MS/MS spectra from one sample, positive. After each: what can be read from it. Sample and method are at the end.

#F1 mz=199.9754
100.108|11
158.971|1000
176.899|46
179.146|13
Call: Reads as inorganic or metal-containing ion. Confidence 0.65. RT = 5.0 min Collision energy 35.

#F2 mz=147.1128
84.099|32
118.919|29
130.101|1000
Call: Tentative composition C6H15N2O2+. Much of the strong signal is not assigned to this ion. RT = 5.2 min Collision energy 35.

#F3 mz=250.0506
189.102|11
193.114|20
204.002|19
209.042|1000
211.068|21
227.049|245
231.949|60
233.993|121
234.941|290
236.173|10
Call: Reads as inorganic or metal-containing ion. This scan alone may not settle the call. Confidence 0.78. RT = 5.1 min Collision energy 35.

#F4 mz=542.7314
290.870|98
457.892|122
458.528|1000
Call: Reads as inorganic or metal-containing ion. This scan alone may not settle the call. Confidence 0.78. RT = 5.3 min Collision energy 35.

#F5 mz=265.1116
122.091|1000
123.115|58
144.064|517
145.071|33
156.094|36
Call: Ion formula C12H17N4OS+; adduct and structure open. This scan alone may not settle the call. Much of the strong signal is not assigned to this ion. RT = 5.6 min Collision energy 35.

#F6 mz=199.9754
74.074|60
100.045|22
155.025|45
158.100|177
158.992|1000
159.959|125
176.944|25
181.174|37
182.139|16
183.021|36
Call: Reads as inorganic or metal-containing ion. This scan alone may not settle the call. Confidence 0.78. RT = 4.5 min Collision energy 35.

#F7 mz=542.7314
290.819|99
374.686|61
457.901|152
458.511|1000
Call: Reads as inorganic or metal-containing ion. Confidence 0.65. RT = 5.3 min Collision energy 35.

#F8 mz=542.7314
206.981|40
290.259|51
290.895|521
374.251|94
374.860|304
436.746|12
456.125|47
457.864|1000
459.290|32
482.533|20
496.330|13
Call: Reads as inorganic or metal-containing ion. Confidence 0.65. RT = 5.5 min Collision energy 35.

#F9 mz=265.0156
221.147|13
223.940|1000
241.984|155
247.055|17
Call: Reads as inorganic or metal-containing ion. Confidence 0.65. RT = 4.8 min Collision energy 35.

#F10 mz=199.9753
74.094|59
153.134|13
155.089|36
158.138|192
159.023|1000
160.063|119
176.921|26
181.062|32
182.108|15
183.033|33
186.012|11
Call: Reads as inorganic or metal-containing ion. This scan alone may not settle the call. Confidence 0.78. RT = 4.6 min Collision energy 35.

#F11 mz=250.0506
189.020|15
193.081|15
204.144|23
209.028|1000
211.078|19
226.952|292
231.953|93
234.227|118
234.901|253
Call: Reads as inorganic or metal-containing ion. This scan alone may not settle the call. Confidence 0.78. RT = 5.0 min Collision energy 35.

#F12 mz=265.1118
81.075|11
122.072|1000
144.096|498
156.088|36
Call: Tentative composition C12H17N4OS+. Confidence 0.65. RT = 5.6 min Collision energy 35.

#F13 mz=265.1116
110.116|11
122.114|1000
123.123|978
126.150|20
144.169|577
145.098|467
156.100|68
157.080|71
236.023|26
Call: Ion formula C12H17N4OS+; adduct and structure open. This scan alone may not settle the call. Much of the strong signal is not assigned to this ion. RT = 5.6 min Collision energy 35.

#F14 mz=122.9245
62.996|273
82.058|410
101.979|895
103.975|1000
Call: Reads as inorganic or metal-containing ion. Confidence 0.65. RT = 5.5 min Collision energy 35.

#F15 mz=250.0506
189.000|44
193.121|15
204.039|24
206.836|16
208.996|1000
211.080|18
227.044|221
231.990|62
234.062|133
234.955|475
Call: Reads as metal adduct ion. Confidence 0.52. RT = 4.5 min Collision energy 35.

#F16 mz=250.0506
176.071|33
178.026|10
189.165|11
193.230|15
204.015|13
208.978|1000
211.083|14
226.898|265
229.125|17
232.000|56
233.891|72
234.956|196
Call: Reads as inorganic or metal-containing ion. This scan alone may not settle the call. Confidence 0.78. RT = 5.2 min Collision energy 35.

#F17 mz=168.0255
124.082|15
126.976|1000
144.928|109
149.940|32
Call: Reads as inorganic or metal-containing ion. Confidence 0.65. RT = 4.8 min Collision energy 35.

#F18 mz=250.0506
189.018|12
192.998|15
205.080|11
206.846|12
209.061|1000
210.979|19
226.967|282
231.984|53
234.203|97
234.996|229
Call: Reads as inorganic or metal-containing ion. This scan alone may not settle the call. Confidence 0.78. RT = 5.0 min Collision energy 35.

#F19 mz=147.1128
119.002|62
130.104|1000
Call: Tentative composition C6H15N2O2+. This scan alone may not settle the call. Much of the strong signal is not assigned to this ion. RT = 5.2 min Collision energy 35.

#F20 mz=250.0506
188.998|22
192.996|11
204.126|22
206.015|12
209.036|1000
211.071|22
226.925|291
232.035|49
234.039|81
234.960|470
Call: Reads as inorganic or metal-containing ion. This scan alone may not settle the call. Confidence 0.78. RT = 4.5 min Collision energy 35.

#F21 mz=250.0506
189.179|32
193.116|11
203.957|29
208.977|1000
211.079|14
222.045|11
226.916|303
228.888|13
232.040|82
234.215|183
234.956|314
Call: Reads as inorganic or metal-containing ion. Confidence 0.80. RT = 4.6 min Collision energy 35.

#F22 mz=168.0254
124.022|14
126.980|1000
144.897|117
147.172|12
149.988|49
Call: Reads as inorganic or metal-containing ion. Confidence 0.65. RT = 4.8 min Collision energy 35.

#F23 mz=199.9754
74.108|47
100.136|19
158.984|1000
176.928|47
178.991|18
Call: Reads as inorganic or metal-containing ion. Confidence 0.65. RT = 5.1 min Collision energy 35.

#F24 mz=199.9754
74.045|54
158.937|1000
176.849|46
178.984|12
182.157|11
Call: Reads as inorganic or metal-containing ion. Confidence 0.65. RT = 5.0 min Collision energy 35.

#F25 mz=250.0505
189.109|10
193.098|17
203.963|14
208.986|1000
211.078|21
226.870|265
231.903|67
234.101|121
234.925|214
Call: Reads as inorganic or metal-containing ion. Confidence 0.80. RT = 5.0 min Collision energy 35.

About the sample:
Listed for the study as a whole: Physcomitrium patens, blank sample
Acquired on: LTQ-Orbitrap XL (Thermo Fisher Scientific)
Run details: treatment: 18O treatment; strain: Gransden; organism: Physcomitrium patens; tissue: gametophore
Project: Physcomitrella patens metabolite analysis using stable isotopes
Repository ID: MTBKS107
